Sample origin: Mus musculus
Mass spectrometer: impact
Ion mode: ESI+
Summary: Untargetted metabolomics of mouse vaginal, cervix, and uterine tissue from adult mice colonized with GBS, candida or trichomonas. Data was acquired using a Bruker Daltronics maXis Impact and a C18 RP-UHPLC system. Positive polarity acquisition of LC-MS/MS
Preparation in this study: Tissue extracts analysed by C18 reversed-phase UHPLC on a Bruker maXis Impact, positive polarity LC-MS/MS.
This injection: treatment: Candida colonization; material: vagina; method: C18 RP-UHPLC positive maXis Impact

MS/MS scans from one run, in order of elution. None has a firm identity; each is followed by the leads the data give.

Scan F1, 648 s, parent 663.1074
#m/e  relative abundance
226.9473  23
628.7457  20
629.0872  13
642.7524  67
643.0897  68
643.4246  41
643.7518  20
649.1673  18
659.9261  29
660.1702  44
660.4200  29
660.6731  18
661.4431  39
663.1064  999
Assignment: Likely inorganic or metal-containing ion. This scan alone may not settle the call.

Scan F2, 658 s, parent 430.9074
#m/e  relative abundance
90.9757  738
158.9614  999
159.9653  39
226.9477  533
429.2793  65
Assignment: Likely inorganic or metal-containing ion.

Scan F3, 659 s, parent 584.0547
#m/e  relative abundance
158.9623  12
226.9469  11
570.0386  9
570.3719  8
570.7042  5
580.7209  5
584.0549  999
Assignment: Likely inorganic or metal-containing ion.

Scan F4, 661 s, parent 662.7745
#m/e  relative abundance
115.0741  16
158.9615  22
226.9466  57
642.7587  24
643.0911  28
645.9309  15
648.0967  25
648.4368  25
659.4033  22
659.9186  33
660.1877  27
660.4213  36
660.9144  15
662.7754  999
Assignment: Likely inorganic or metal-containing ion. This scan alone may not settle the call.

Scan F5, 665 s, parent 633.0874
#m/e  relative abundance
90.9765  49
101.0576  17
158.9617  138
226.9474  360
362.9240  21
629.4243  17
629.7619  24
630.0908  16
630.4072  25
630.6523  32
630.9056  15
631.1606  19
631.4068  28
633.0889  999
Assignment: Likely inorganic or metal-containing ion.

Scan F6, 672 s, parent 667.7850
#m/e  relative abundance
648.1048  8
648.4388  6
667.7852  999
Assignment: Likely inorganic or metal-containing ion. This scan alone may not settle the call.

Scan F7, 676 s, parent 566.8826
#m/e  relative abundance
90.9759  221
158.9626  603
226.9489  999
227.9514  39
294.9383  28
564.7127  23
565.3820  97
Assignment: Likely inorganic or metal-containing ion.

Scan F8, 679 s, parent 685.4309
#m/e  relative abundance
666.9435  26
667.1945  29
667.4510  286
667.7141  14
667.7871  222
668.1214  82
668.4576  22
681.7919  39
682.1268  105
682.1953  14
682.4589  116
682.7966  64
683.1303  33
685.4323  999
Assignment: Ion formula probably C42H63NaO4P+. Another ion of the same compound would help confirm this.
